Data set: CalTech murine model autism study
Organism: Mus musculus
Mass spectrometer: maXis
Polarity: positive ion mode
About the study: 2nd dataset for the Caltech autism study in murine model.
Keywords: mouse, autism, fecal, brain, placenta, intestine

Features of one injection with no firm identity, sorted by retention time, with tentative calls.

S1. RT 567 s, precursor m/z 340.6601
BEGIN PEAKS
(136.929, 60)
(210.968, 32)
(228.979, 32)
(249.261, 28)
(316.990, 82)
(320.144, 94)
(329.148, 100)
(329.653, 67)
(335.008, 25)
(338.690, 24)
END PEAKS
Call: Unknown.

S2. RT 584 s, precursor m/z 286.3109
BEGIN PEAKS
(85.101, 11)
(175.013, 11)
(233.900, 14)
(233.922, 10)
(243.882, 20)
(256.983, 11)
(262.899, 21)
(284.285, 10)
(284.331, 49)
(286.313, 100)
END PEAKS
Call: Not annotated.

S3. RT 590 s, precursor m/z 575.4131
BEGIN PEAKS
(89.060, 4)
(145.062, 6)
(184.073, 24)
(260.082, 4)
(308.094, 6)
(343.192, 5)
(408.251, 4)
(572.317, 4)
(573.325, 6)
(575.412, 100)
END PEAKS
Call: Not annotated.

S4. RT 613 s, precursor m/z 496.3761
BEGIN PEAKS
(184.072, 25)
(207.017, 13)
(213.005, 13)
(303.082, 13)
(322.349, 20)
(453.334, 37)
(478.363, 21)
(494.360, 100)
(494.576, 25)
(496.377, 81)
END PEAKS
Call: Best ion formula, uncertain: C25H55NO6P+.

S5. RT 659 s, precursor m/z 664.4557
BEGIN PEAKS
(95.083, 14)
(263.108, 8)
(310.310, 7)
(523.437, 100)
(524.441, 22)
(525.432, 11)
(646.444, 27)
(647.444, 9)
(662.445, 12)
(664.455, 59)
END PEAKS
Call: Precursor loses H2O to 646.444, C2H8NO4P to 523.437.

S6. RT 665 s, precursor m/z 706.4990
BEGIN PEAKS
(184.072, 100) C5H15NO4P+
(185.079, 4)
(703.572, 13)
(704.585, 4)
(706.500, 50) C37H73NO9P+ (precursor)
END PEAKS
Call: Probably PC 29:1;O, C37H72NO9P, as [M+H]+. This ion alone may not settle the call. Confidence 0.74.

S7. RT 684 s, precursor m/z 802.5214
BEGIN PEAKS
(137.058, 25)
(184.074, 50)
(277.179, 41) C17H25O3+
(278.185, 22) C13H29NO3P+
(401.340, 13) C27H45O2+
(615.461, 41)
(616.467, 19)
(661.502, 36) C40H69O7+ loss of C2H8NO4P
(662.509, 19) C36H73NO7P+ loss of C6H4O4
(802.526, 100) C42H77NO11P+ (precursor)
END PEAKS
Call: Best ion formula, uncertain: C42H77NO11P+. Confidence 0.51.

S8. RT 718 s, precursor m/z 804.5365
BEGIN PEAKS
(137.059, 8) C8H9O2+
(184.073, 100) C5H15NO4P+
(277.179, 26) C17H25O3+
(617.473, 19) C38H65O6+ loss of C4H14NO5P
(618.480, 10) C34H69NO6P+ loss of C8H10O5
(663.515, 11) C40H71O7+ loss of C2H8NO4P
(664.533, 6)
(802.510, 19)
(802.528, 20)
(804.541, 41) C42H79NO11P+ (precursor)
END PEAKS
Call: Best ion formula, uncertain: C42H79NO11P+. Likely class: Glycerophospholipids. Confidence 0.75.

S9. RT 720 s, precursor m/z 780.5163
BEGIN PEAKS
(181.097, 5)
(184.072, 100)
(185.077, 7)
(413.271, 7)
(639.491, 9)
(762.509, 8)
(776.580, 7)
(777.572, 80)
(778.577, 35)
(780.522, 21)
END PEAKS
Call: Best ion formula, uncertain: C43H75NO9P+.

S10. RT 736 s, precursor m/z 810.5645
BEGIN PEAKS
(184.072, 100) C5H15NO4P+
(207.997, 8)
(331.263, 8) C22H35O2+
(627.534, 9) C41H71O4+ loss of C4H10NO5P
(628.543, 6)
(667.534, 6)
(669.546, 15) C43H73O5+ loss of C2H8NO4P
(670.542, 6)
(808.589, 12)
(810.568, 17) C45H81NO9P+ (precursor)
END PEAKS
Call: Best ion formula, uncertain: C45H81NO9P+. Likely class: Glycerophospholipids. Confidence 0.82.

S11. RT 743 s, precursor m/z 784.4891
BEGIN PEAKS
(120.965, 9)
(164.007, 16) C2H8NNaO4P+
(184.073, 100)
(621.489, 8)
(643.468, 20) C41H64NaO4+ loss of C2H8NO4P
(644.475, 8)
(741.444, 9) C41H67NaO8P+ loss of C2H5N
(766.533, 8)
(782.570, 15)
(784.489, 66) C43H72NNaO8P+ (precursor)
END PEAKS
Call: Best ion formula, uncertain: C43H72NNaO8P+. Likely class: Glycerophospholipids. Confidence 0.68.

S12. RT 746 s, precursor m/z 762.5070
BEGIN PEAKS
(101.070, 100)
(124.997, 6)
(184.073, 95) C5H15NO4P+
(577.517, 5) C37H69O4+ loss of C6H4NO4P
(621.486, 69) C41H65O4+ loss of C2H8NO4P
(622.490, 25)
(623.501, 6) C41H67O4+ loss of C2H6NO4P
(758.564, 5)
(760.576, 5)
(762.509, 41) C43H73NO8P+ (precursor)
END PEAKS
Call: Ion formula C43H73NO8P+; adduct and structure open. Likely class: Glycerophospholipids. Confidence 0.98.

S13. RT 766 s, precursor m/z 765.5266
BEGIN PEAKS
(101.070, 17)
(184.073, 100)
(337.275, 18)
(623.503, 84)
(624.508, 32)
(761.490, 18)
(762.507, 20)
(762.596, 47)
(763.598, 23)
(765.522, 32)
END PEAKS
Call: Best ion formula, uncertain: C43H75NO8P+. What was isolated is the M+1 isotope of that ion. Confidence 0.74.

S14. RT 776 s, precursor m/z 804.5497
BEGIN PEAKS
(86.095, 4)
(124.999, 4) C2H6O4P+
(146.982, 5)
(184.073, 100) C5H15NO4P+
(185.074, 7)
(667.524, 7)
(743.473, 4)
(802.538, 17)
(802.599, 4)
(804.552, 43) C46H79NO8P+ (precursor)
END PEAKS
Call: Probably PC 38:7, C46H78NO8P, as [M+H]+. A better scan would help confirm this. Confidence 0.83.

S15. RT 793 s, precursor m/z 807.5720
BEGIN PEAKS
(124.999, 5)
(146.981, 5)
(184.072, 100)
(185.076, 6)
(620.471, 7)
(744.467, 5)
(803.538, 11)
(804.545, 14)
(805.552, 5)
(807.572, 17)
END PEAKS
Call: Tentatively the lipid PC 38:6 (C46H80NO8P, [M+H]+). What was isolated is the M+1 isotope of that ion. Confidence 0.63.

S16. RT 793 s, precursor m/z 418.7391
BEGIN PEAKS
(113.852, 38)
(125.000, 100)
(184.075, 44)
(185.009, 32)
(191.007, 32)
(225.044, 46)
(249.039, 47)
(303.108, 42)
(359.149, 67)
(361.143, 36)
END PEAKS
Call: Unassigned.

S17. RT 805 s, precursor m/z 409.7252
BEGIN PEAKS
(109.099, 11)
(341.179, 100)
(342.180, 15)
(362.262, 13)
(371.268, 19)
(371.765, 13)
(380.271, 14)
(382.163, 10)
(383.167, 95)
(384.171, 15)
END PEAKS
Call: No confident match or formula.

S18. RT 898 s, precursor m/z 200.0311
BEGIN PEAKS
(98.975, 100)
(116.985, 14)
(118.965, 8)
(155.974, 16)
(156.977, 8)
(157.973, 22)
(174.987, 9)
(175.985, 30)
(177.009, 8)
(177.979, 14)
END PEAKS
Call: Reads as inorganic or metal-containing ion. Confidence 0.80.

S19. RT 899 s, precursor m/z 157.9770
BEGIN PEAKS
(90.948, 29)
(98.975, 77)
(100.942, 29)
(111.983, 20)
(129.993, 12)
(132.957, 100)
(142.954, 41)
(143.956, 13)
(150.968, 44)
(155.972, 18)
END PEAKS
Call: Reads as inorganic or metal-containing ion. Confidence 0.80.

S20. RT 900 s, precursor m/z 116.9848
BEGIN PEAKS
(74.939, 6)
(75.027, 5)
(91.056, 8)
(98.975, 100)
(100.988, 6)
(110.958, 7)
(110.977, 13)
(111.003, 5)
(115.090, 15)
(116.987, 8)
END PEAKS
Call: Candidate ion formulas, none certain: C3H2ClN2O+, score 0.74. Top candidate: [M+H]+ of C3HClN2O. Precursor loses H2O to 98.975.
